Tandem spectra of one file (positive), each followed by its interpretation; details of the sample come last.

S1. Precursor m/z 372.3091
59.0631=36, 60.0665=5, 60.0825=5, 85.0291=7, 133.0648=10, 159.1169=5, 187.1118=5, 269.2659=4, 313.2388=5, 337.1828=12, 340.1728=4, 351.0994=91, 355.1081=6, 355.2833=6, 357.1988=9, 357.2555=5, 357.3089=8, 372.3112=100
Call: Small ions: 159.1169 C12H15+, 85.0291 C4H5O2+. Retention time: 62 s.

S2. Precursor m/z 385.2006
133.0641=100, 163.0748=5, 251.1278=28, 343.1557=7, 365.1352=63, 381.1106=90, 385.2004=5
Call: Tentative composition C23H29O5+. Much of the strong signal is not assigned to this ion. Retention time: 56 s.

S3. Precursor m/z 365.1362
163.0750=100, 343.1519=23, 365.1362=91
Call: [M+Na]+ of C20H22O5; best candidate, uncertain: Di(propylene glycol) dibenzoate, CC(COCC(C)OC(=O)c1ccccc1)OC(=O)c1ccccc1. Class: Benzene and substituted derivatives. Another ion of the same compound would help confirm this. Estimated probability 0.64. Retention time: 56 s.
Peak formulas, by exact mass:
- 163.0750 C10H11O2+
- 365.1362 precursor

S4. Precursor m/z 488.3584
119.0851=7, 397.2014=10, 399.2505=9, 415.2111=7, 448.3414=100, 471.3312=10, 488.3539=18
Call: No annotation. Retention time: 70 s.

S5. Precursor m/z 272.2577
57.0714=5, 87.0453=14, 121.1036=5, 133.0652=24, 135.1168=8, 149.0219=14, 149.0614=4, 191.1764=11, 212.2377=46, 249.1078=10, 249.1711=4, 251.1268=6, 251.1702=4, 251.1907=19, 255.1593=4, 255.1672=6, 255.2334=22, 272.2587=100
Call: Ion C16H34NO2+, likely [M+H]+ of C16H33NO2; structure open. Retention time: 74 s.

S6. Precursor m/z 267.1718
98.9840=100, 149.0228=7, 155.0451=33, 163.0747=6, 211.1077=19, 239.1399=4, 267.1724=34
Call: [M+H]+ of C12H27O4P; best candidate, uncertain: Tributyl phosphate, CCCCOP(=O)(OCCCC)OCCCC. Class: Organic phosphoric acids and derivatives. A better scan would help confirm this. Estimated probability 0.69. Retention time: 66 s.
Peak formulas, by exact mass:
- 98.9840 H4O4P+
- 211.1077 C8H20O4P+ (loss of C4H8)
- 239.1399 C10H24O4P+ (loss of C2H4)
- 267.1724 precursor
Possible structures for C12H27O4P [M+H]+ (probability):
- Tributyl phosphate, CCCCOP(=O)(OCCCC)OCCCC (69%)
- Triisobutyl phosphate, CC(C)COP(=O)(OCC(C)C)OCC(C)C (4%)
- other (27%)

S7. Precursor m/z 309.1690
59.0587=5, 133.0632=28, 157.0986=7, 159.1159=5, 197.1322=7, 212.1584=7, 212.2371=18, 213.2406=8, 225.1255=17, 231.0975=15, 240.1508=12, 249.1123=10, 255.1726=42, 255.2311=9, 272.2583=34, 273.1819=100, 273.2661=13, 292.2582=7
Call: Tentative composition C17H25O5+. A better scan would help confirm this. Much of the strong signal is not assigned to this ion. Retention time: 74 s.

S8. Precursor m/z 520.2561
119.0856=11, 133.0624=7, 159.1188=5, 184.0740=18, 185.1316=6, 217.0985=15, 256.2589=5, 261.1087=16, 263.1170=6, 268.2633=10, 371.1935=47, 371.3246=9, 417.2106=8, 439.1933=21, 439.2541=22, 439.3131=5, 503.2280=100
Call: Mass differences fit NH3 to 503.2280. Small ions: 119.0856 C9H11+. Retention time: 64 s.

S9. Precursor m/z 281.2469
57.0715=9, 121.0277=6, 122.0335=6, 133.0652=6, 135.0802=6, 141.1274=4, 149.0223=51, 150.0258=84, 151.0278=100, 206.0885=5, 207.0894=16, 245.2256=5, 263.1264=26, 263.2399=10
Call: Tentative composition C18H33O2+. Another ion of the same compound would help confirm this. Much of the strong signal is not assigned to this ion. Retention time: 63 s.

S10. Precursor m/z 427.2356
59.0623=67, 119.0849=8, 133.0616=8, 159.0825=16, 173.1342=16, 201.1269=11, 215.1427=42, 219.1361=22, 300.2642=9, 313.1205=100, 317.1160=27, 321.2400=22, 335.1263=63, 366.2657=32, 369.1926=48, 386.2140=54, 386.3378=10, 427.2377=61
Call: No annotation. Retention time: 67 s.

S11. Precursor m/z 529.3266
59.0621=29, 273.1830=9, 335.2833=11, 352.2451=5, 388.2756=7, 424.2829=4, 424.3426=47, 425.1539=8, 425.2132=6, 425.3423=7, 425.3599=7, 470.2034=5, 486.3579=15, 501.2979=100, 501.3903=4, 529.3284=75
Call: Mass differences fit C2H4 to 501.2979. Ranked ion formulas (unconfirmed): C30H45N2O6+ (score 0.11, explains 60%). Retention time: 75 s.

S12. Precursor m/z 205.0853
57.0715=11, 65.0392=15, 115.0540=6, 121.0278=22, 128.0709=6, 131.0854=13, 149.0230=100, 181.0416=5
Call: [M+H-H2O]+ of C12H14O4; best candidate, uncertain: Monobutyl phthalate, CCCCOC(=O)c1ccccc1C(=O)O. Class: Benzene and substituted derivatives. Estimated probability 0.60. Retention time: 66 s.
Peak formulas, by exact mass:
- 65.0392 C5H5+
- 115.0540 C9H7+ (loss of C3H6O3)
- 121.0278 C7H5O2+ (loss of C5H8O)
- 131.0854 C10H11+ (loss of C2H2O3)
- 149.0230 C8H5O3+ (loss of C4H8)
Possible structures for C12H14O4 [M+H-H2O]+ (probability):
- Monobutyl phthalate, CCCCOC(=O)c1ccccc1C(=O)O (60%)
- other (40%)

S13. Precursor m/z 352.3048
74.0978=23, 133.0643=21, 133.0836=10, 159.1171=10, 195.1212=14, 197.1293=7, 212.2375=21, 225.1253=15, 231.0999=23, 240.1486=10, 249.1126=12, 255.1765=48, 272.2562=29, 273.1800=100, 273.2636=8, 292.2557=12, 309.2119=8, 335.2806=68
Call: Tentative composition C18H42NO5+. This spectrum alone may not be enough to confirm it. Much of the strong signal is not assigned to this ion. Retention time: 74 s.

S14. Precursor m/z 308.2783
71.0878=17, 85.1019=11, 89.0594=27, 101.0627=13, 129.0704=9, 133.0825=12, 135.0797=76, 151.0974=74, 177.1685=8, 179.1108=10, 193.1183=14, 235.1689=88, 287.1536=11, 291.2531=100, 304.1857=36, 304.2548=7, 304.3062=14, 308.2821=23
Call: Mass differences fit NH3 to 291.2531. Small ions: 89.0594 C4H9O2+, 85.1019 C6H13+. Retention time: 76 s.

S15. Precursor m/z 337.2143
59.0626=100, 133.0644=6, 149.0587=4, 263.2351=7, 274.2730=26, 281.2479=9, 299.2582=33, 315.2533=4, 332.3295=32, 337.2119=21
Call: Composition C18H34KO3+; not identified further. Another ion of the same compound would help confirm this. Much of the strong signal is not assigned to this ion. Retention time: 69 s.

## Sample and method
Organism or sample type: Mus musculus
Method: QTOF positive mode
Sex: male
Time: 1 year old
Genotype: ABCA1/ABCG1 double knockout, RPE specific (Tyrosinase Cre)
Material: retinal tissue
Study: Metabolomics Workbench ST000681 - GNPS - Retinal tissue knockout to study efflux of cholesterol (AGCA1/G1 double KO - TY and LysM cre)
